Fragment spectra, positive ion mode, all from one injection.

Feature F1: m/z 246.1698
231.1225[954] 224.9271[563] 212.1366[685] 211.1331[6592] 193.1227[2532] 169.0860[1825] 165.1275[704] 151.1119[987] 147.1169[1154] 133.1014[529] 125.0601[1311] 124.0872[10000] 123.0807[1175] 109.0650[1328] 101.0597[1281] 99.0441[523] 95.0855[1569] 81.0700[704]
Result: Ion C12H24NO4+, likely [M+NH4]+ of C12H20O4; structure open. Retention time: 2.7 min.
Peak formulas, by exact mass: 81.0700 C6H9+ (loss of C6H15NO4); 95.0855 C7H11+ (loss of C5H13NO4); 99.0441 C5H7O2+ (loss of C7H17NO2); 101.0597 C5H9O2+ (loss of C7H15NO2); 109.0650 C7H9O+ (loss of C5H15NO3); 123.0807 C8H11O+ (loss of C4H13NO3); 125.0601 C7H9O2+ (loss of C5H15NO2); 133.1014 C10H13+ (loss of C2H11NO4); 147.1169 C11H15+ (loss of CH9NO4); 151.1119 C10H15O+ (loss of C2H9NO3); 165.1275 C11H17O+ (loss of CH7NO3); 169.0860 C9H13O3+ (loss of C3H11NO); 193.1227 C12H17O2+ (loss of 2 H2O + NH3); 211.1331 C12H19O3+ (loss of H2O + NH3)

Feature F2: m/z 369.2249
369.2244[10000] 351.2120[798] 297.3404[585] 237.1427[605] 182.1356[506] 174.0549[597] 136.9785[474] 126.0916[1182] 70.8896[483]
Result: Best ion formula, uncertain: C18H34NaO6+. This scan alone may not settle the call. Retention time: 2.8 min.

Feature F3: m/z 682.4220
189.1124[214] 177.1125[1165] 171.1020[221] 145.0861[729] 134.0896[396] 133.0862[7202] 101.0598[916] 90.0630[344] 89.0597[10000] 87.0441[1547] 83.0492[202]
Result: Ion C29H64NO16+, likely [M+NH4]+ of C29H60O16; structure open. Retention time: 2.8 min.
Chance of each structure for C29H60O16 [M+NH4]+: OCCOCCOCCOCCOCCOCCOCCOCC(O)COCCOCCOCCOCCOCCOCCO (in silico), p=0.09; COC(O)COCCOCCOCCOCCOCCOCCOCCOCCOCCOCCOCCOCCOCCO, p=0.05; OCCOCCOCCOCCOCCOCCOCC(O)CC(O)COCCOCCOCCOCCOCCOCCO (in silico), p=0.03; not listed, p=0.83
Peak formulas, by exact mass: 87.0441 C4H7O2+; 89.0597 C4H9O2+; 101.0598 C5H9O2+; 133.0862 C6H13O3+; 145.0861 C7H13O3+; 177.1125 C8H17O4+

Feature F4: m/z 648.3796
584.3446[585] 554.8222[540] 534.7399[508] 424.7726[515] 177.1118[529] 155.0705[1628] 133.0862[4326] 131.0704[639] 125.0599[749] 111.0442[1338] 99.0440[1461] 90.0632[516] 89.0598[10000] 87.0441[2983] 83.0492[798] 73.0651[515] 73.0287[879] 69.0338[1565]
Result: Ion C28H58NO15+, likely [M+NH4]+ of C28H54O15; structure open. Retention time: 2.8 min.
Peak formulas, by exact mass: 69.0338 C4H5O+; 73.0287 C3H5O2+; 73.0651 C4H9O+; 83.0492 C5H7O+; 87.0441 C4H7O2+; 89.0598 C4H9O2+; 99.0440 C5H7O2+; 111.0442 C6H7O2+; 125.0599 C7H9O2+; 131.0704 C6H11O3+; 133.0862 C6H13O3+; 155.0705 C8H11O3+; 177.1118 C8H17O4+

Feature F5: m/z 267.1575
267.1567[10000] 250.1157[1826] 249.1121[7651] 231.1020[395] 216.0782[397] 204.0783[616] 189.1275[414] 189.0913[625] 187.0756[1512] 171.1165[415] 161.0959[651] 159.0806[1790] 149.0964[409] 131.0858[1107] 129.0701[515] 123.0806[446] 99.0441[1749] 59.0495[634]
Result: Low-mass fragments fit 161.0959 C11H13O+, 149.0964 C10H13O+, 131.0858 C10H11+, 123.0806 C8H11O+, 99.0441 C5H7O2+, 59.0495 C3H7O+. No confident formula. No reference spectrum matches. Retention time: 2.8 min.

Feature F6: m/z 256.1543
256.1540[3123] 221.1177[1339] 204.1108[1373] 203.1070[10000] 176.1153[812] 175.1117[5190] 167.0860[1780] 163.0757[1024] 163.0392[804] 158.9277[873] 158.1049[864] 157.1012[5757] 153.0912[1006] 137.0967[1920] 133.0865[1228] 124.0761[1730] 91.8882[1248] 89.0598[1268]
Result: Ion C13H22NO4+, likely [M+NH4]+ of C13H18O4; structure open. Retention time: 2.8 min.
Peak formulas, by exact mass: 89.0598 C4H9O2+ (loss of C9H13NO2); 133.0865 C6H13O3+ (loss of C7H9NO); 137.0967 C9H13O+ (loss of C4H9NO3); 153.0912 C9H13O2+ (loss of C4H9NO2); 157.1012 C12H13+ (loss of CH9NO4); 163.0757 C10H11O2+ (loss of C3H11NO2); 167.0860 C13H11+ (loss of H11NO4); 175.1117 C12H15O+ (loss of CH7NO3); 203.1070 C13H15O2+ (loss of 2 H2O + NH3); 221.1177 C13H17O3+ (loss of H2O + NH3); 256.1540 precursor

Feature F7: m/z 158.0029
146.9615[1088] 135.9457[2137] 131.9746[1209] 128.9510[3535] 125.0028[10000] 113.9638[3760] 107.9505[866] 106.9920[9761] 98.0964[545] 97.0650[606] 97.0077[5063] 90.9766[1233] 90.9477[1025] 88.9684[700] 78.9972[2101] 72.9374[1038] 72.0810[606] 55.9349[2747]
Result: Reads as iron adduct ion (FeC5H10O2+). This scan alone may not settle the call. Retention time: 2.8 min.

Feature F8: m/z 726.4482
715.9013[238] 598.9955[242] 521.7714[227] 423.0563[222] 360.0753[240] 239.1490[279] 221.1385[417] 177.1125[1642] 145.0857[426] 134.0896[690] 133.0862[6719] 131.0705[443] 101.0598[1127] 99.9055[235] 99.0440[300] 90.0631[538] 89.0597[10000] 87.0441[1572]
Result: Ion C31H68NO17+, likely [M+NH4]+ of C31H64O17; structure open. Class: Glycerolipids. Retention time: 2.8 min.
Chance of each structure for C31H64O17 [M+NH4]+: OCCOCCOCCOCCOCCOCCOCCOCC(O)COCCOCCOCCOCCOCCOCCOCCO (in silico), p=0.07; OCCOCCOCCOCCOCCOCCOCCOCCOCC(O)COCCOCCOCCOCCOCCOCCO (in silico), p=0.03; not listed, p=0.90
Peak formulas, by exact mass: 87.0441 C4H7O2+; 89.0597 C4H9O2+; 101.0598 C5H9O2+; 131.0705 C6H11O3+; 133.0862 C6H13O3+; 145.0857 C7H13O3+; 177.1125 C8H17O4+; 221.1385 C10H21O5+

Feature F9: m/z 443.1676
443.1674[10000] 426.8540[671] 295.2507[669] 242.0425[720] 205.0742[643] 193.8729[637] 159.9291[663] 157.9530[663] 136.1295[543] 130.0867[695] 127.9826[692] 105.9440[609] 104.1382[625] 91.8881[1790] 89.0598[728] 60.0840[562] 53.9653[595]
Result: Best ion formula, uncertain: C22H28NaO8+. This scan alone may not settle the call. Retention time: 2.8 min.

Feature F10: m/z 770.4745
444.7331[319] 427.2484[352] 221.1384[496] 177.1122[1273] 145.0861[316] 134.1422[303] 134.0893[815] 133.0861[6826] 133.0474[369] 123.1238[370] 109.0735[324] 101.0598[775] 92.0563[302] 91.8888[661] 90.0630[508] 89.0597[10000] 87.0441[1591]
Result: Ion C33H72NO18+, likely [M+NH4]+ of C33H68O18; structure open. Retention time: 2.9 min.
Chance of each structure for C33H68O18 [M+NH4]+: OCCOCCOCCOCCOCCOCC(COCCOCCOCCOCCOCCO)OCCOCCOCCOCCOCCO, p=0.13; not listed, p=0.87
Peak formulas, by exact mass: 87.0441 C4H7O2+; 89.0597 C4H9O2+; 101.0598 C5H9O2+; 133.0861 C6H13O3+; 177.1122 C8H17O4+; 221.1384 C10H21O5+

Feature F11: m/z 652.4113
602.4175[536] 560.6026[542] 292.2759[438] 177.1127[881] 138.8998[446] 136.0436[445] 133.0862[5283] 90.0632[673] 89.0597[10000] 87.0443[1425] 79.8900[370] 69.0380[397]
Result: [M+NH4]+ of C28H58O15, probably HO-PEG14-OH, OCCOCCOCCOCCOCCOCCOCCOCCOCCOCCOCCOCCOCCOCCO. Class: Organooxygen compounds. Retention time: 2.9 min.
Chance of each structure for C28H58O15 [M+NH4]+: HO-PEG14-OH, OCCOCCOCCOCCOCCOCCOCCOCCOCCOCCOCCOCCOCCOCCO, p=0.84; not listed, p=0.16
Peak formulas, by exact mass: 87.0443 C4H7O2+; 89.0597 C4H9O2+ from *CCOCCO; 133.0862 C6H13O3+ from *CCOCCOCCO; 177.1127 C8H17O4+ from *CCOCCOCCOCCO

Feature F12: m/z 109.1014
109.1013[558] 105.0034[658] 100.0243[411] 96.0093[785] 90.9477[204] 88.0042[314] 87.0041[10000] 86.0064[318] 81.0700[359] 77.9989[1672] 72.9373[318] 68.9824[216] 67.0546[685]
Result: Ion formula C8H13+; adduct and structure open. This scan alone may not settle the call. Some main peaks are unassigned, so the spectrum may be mixed. Retention time: 2.9 min.

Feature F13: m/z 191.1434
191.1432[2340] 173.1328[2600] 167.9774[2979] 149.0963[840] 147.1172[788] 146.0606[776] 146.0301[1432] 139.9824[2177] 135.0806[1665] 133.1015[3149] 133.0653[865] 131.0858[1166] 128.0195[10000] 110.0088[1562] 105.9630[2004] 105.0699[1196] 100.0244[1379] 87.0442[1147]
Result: Ion formula C13H19O+; adduct and structure open. Some main peaks are unassigned, so the spectrum may be mixed. Retention time: 2.9 min.

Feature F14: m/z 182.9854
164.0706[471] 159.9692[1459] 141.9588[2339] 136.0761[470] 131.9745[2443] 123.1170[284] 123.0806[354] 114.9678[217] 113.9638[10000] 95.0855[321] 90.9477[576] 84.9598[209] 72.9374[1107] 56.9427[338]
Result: Reads as inorganic or metal-containing ion. Retention time: 2.9 min.

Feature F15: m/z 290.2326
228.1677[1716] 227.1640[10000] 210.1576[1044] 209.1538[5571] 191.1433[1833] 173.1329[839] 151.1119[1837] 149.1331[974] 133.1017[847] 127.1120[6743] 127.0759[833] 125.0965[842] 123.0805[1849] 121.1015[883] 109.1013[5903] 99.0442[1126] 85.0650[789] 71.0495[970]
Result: Ion C15H32NO4+, likely [M+NH4]+ of C15H28O4; structure open. Retention time: 2.9 min.
Peak formulas, by exact mass: 71.0495 C4H7O+; 85.0650 C5H9O+; 99.0442 C5H7O2+ (loss of C10H25NO2); 109.1013 C8H13+ (loss of C7H19NO4); 121.1015 C9H13+ (loss of C6H19NO4); 123.0805 C8H11O+ (loss of C7H21NO3); 125.0965 C8H13O+ (loss of C7H19NO3); 127.0759 C7H11O2+ (loss of C8H21NO2); 127.1120 C8H15O+ (loss of C7H17NO3); 133.1017 C10H13+ (loss of C5H19NO4); 149.1331 C11H17+ (loss of C4H15NO4); 151.1119 C10H15O+ (loss of C5H17NO3); 173.1329 C13H17+ (loss of C2H15NO4); 191.1433 C13H19O+ (loss of C2H13NO3); 209.1538 C13H21O2+ (loss of C2H11NO2); 227.1640 C13H23O3+ (loss of C2H9NO)

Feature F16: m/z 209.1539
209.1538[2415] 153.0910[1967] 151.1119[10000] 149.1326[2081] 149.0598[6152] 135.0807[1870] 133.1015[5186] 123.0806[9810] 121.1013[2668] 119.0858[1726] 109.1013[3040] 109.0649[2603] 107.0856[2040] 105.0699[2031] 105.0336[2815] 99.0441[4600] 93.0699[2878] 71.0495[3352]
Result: Ion C13H21O2+, likely [M+H]+ of C13H20O2; structure open. Retention time: 2.9 min.
Chance of each structure for C13H20O2 [M+H]+: CC(=O)C=CC12OC1(C)CCCC2(C)C, p=0.22; 3,5,5-trimethyl-4-(3-oxobutyl)cyclohex-2-en-1-one, CC(=O)CCC1C(C)=CC(=O)CC1(C)C, p=0.09; not listed, p=0.69
Peak formulas, by exact mass: 71.0495 C4H7O+ (loss of C9H14O); 93.0699 C7H9+ (loss of C6H12O2); 99.0441 C5H7O2+ (loss of C8H14); 105.0336 C7H5O+ (loss of C6H16O); 105.0699 C8H9+ (loss of C5H12O2); 107.0856 C8H11+ (loss of C5H10O2); 109.0649 C7H9O+ (loss of C6H12O); 109.1013 C8H13+ (loss of C5H8O2); 119.0858 C9H11+ (loss of C4H10O2); 121.1013 C9H13+ (loss of C4H8O2); 123.0806 C8H11O+ (loss of C5H10O); 133.1015 C10H13+ (loss of C3H8O2); 135.0807 C9H11O+ (loss of C4H10O); 149.1326 C11H17+ (loss of C2H4O2); 151.1119 C10H15O+ (loss of C3H6O); 153.0910 C9H13O2+ (loss of C4H8); 209.1538 precursor

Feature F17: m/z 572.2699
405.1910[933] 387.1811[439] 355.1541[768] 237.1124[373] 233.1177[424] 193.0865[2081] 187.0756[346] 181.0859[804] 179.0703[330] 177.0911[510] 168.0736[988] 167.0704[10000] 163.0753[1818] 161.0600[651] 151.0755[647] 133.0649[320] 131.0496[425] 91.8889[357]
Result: Tentatively Ssioriside, COc1cc(CC(CO)C(COC2OCC(O)C(O)C2O)Cc2cc(OC)c(O)c(OC)c2)cc(OC)c1O or a related isomer (C27H38O12, [M+NH4]+). Class: Lignan glycosides. Retention time: 2.9 min.
Chance of each structure for C27H38O12 [M+NH4]+: Ssioriside, COc1cc(CC(CO)C(COC2OCC(O)C(O)C2O)Cc2cc(OC)c(O)c(OC)c2)cc(OC)c1O, p=0.68; not listed, p=0.32
Peak formulas, by exact mass: 131.0496 C9H7O+; 151.0755 C9H11O2+; 161.0600 C10H9O2+; 163.0753 C10H11O2+; 167.0704 C9H11O3+; 177.0911 C11H13O2+; 181.0859 C10H13O3+; 193.0865 C11H13O3+; 233.1177 C14H17O3+; 405.1910 C22H29O7+ (loss of C5H13NO5)

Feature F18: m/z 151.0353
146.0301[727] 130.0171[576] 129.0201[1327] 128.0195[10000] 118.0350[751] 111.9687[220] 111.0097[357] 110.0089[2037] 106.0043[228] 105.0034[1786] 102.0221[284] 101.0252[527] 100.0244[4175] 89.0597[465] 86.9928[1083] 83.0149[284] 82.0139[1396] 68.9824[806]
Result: Reads as magnesium adduct ion (MgC5H7N2O2+). Retention time: 2.9 min.

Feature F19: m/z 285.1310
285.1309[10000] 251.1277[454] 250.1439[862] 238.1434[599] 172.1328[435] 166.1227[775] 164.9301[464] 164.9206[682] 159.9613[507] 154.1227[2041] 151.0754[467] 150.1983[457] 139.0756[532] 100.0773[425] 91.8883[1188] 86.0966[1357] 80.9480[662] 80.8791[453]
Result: Low-mass fragments fit 166.1227 C10H16NO+, 154.1227 C9H16NO+, 86.0966 C5H12N+. No confident formula. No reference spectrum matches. Retention time: 2.9 min.

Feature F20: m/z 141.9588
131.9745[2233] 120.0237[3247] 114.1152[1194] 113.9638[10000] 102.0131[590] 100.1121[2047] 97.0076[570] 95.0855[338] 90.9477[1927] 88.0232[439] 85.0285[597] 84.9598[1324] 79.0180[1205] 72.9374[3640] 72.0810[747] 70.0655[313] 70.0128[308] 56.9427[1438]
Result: Reads as inorganic or metal-containing ion. Retention time: 3.0 min.

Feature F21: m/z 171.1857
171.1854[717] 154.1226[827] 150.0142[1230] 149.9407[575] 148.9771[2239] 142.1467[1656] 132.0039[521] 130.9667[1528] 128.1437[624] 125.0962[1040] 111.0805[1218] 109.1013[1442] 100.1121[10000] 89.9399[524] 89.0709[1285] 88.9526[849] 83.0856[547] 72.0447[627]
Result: Ion C10H23N2+, likely [M+H]+ of C10H22N2; structure open. This scan alone may not settle the call. Retention time: 3.0 min.
Peak formulas, by exact mass: 83.0856 C6H11+ (loss of C4H12N2); 100.1121 C6H14N+ (loss of C4H9N); 128.1437 C8H18N+ (loss of C2H5N); 171.1854 precursor

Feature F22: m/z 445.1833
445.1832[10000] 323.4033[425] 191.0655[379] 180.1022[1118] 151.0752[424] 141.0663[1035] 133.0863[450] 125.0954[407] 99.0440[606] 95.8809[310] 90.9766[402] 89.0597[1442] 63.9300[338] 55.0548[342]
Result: Best ion formula, uncertain: C22H30NaO8+. Retention time: 3.0 min.

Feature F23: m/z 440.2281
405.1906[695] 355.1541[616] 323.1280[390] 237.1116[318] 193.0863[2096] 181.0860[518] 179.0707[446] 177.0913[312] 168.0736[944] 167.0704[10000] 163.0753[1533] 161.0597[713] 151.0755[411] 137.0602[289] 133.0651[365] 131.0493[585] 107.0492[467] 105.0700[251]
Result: [M+NH4]+ of C22H30O8; best candidate, uncertain: 5,5'-Dimethoxysecoisolariciresinol, COc1cc(CC(CO)C(CO)Cc2cc(OC)c(O)c(OC)c2)cc(OC)c1O. Class: Dibenzylbutane lignans. Retention time: 3.0 min.
Chance of each structure for C22H30O8 [M+NH4]+: 5,5'-Dimethoxysecoisolariciresinol, COc1cc(CC(CO)C(CO)Cc2cc(OC)c(O)c(OC)c2)cc(OC)c1O, p=0.53; not listed, p=0.47
Peak formulas, by exact mass: 107.0492 C7H7O+; 131.0493 C9H7O+; 151.0755 C9H11O2+; 161.0597 C10H9O2+; 163.0753 C10H11O2+; 167.0704 C9H11O3+; 179.0707 C10H11O3+; 181.0860 C10H13O3+; 193.0863 C11H13O3+; 355.1541 C21H23O5+ (loss of CH11NO3); 405.1906 C22H29O7+ (loss of H2O + NH3)

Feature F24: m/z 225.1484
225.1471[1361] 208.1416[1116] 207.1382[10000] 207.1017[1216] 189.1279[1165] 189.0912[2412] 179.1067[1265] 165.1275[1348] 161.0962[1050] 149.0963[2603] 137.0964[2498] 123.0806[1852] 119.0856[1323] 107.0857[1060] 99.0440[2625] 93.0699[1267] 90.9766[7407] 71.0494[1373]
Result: Ion C13H21O3+, likely [M+H]+ of C13H20O3; structure open. Retention time: 3.0 min.
Peak formulas, by exact mass: 71.0494 C4H7O+ (loss of C9H14O2); 93.0699 C7H9+ (loss of C6H12O3); 99.0440 C5H7O2+ (loss of C8H14O); 107.0857 C8H11+ (loss of C5H10O3); 119.0856 C9H11+ (loss of C4H10O3); 123.0806 C8H11O+ (loss of C5H10O2); 137.0964 C9H13O+ (loss of C4H8O2); 149.0963 C10H13O+ (loss of C3H8O2); 161.0962 C11H13O+ (loss of C2H8O2); 165.1275 C11H17O+ (loss of C2H4O2); 179.1067 C11H15O2+ (loss of C2H6O); 189.1279 C13H17O+ (loss of 2 H2O); 207.1382 C13H19O2+ (loss of H2O); 225.1471 precursor

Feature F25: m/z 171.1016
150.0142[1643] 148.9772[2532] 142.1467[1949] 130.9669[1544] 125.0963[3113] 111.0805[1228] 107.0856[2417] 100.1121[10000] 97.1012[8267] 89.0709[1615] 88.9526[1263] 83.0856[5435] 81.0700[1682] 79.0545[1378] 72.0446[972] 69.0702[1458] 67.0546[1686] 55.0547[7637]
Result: Ion C9H15O3+, likely [M+H]+ of C9H14O3; structure open. Retention time: 3.0 min.
Peak formulas, by exact mass: 55.0547 C4H7+ (loss of C5H8O3); 67.0546 C5H7+ (loss of C4H8O3); 69.0702 C5H9+ (loss of C4H6O3); 79.0545 C6H7+ (loss of C3H8O3); 81.0700 C6H9+ (loss of C3H6O3); 83.0856 C6H11+ (loss of C3H4O3); 97.1012 C7H13+ (loss of C2H2O3); 107.0856 C8H11+ (loss of CH2O2 + H2O); 111.0805 C7H11O+ (loss of C2H4O2); 125.0963 C8H13O+ (loss of CH2O2)
